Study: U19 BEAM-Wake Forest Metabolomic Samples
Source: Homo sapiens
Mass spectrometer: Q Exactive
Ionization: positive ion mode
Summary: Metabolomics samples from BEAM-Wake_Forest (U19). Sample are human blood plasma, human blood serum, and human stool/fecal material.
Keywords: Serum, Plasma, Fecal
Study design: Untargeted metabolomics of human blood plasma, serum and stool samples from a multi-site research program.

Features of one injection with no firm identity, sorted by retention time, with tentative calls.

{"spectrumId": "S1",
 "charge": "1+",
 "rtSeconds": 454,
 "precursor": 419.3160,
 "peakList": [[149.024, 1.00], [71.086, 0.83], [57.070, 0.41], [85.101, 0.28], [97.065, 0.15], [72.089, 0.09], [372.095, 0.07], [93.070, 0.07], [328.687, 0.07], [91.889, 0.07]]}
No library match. Formula candidates: C26H43O4+ 0.88. Assuming C26H43O4+: main product ions: 149.024 C8H5O3+, 97.065 C6H9O+, 93.070 C7H9+, 85.101 C6H13+, 71.086 C5H11+, 57.070 C4H9+.

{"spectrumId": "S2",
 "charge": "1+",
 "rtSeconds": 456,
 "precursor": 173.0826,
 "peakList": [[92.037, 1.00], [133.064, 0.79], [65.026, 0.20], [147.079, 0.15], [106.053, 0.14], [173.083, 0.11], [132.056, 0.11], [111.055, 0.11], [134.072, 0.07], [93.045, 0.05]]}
Ion formula probably C9H9N4+. Possibly formed in the source.
Peak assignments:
  173.083 = precursor
  147.079 = C8H9N3+•
  134.072 = C7H8N3+ (loss of C2HN)
  133.064 = C7H7N3+•
  132.056 = C7H6N3+ (loss of C2H3N)
  106.053 = C6H6N2+•
  93.045 = C5H5N2+ (loss of C4H4N2)
  92.037 = C5H4N2+•
  65.026 = C4H3N+•

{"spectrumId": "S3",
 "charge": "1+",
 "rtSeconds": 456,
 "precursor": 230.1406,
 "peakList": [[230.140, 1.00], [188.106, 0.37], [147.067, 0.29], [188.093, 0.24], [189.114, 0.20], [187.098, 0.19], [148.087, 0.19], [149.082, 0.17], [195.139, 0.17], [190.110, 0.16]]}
Ion formula probably C12H16N5+. This scan alone may not settle the call.
Peak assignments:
  230.140 = precursor
  190.110 = C9H12N5+ (loss of C3H4)
  189.114 = C10H13N4+ (loss of C2H3N)
  188.106 = C10H12N4+•
  188.093 = C9H10N5+ (loss of C3H6)
  187.098 = C10H11N4+ (loss of C2H5N)
  149.082 = C7H9N4+ (loss of C5H7N)
  148.087 = C8H10N3+ (loss of C4H6N2)
  147.067 = C7H7N4+ (loss of C5H9N)

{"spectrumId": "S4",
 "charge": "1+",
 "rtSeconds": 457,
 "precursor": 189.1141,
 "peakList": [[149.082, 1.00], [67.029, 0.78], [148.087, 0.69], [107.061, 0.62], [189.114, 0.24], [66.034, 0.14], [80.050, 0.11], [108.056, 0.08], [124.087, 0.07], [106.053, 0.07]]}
Ion formula probably C10H13N4+. This scan alone may not settle the call.
Peak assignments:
  189.114 = precursor
  149.082 = C7H9N4+ (loss of C3H4)
  148.087 = C8H10N3+ (loss of C2H3N)
  124.087 = C6H10N3+ (loss of C4H3N)
  108.056 = C5H6N3+ (loss of C5H7N)
  107.061 = C6H7N2+ (loss of C4H6N2)
  80.050 = C5H6N+
  67.029 = C3H3N2+
  66.034 = C4H4N+

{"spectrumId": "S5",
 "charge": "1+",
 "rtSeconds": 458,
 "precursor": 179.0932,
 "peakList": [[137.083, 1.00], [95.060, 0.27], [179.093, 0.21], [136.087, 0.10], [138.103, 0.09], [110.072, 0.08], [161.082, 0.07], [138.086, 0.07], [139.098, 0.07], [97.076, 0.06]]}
Ion C8H11N4O+, likely [M+H]+ of C8H10N4O; structure open.
Peak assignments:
  179.093 = precursor
  161.082 = C8H9N4+ (loss of H2O)
  137.083 = C6H9N4+ (loss of C2H2O)
  136.087 = C7H10N3+ (loss of HNCO)
  110.072 = C5H8N3+ (loss of C3H3NO)
  97.076 = C5H9N2+ (loss of C3H2N2O)
  95.060 = C5H7N2+ (loss of C3H4N2O)

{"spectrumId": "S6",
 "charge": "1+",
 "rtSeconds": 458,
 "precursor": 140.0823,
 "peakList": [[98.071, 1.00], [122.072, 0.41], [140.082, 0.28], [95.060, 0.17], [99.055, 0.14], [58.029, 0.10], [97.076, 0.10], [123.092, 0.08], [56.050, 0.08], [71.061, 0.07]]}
Ion C6H10N3O+, likely [M+H]+ of C6H9N3O; structure open.
Peak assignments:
  140.082 = precursor
  122.072 = C6H8N3+ (loss of H2O)
  99.055 = C4H7N2O+ (loss of C2H3N)
  98.071 = C4H8N3+ (loss of C2H2O)
  97.076 = C5H9N2+ (loss of HNCO)
  95.060 = C5H7N2+ (loss of CH3NO)
  71.061 = C3H7N2+ (loss of C3H3NO)
  58.029 = C2H4NO+ (loss of C4H6N2)
  56.050 = C3H6N+ (loss of C3H4N2O)

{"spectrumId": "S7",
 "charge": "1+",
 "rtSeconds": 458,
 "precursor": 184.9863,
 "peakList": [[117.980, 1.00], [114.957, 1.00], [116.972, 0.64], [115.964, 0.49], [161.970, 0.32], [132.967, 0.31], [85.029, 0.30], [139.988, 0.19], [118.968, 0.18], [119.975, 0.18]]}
Reads as inorganic or metal-containing ion. This scan alone may not settle the call.

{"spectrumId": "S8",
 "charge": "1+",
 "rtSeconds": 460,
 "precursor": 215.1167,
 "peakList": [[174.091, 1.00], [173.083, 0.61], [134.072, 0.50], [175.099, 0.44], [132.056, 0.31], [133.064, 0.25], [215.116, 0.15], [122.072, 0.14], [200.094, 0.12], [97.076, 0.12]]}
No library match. Formula: undetermined. Small ions: 173.083 C9H9N4+, 97.076 C5H9N2+.
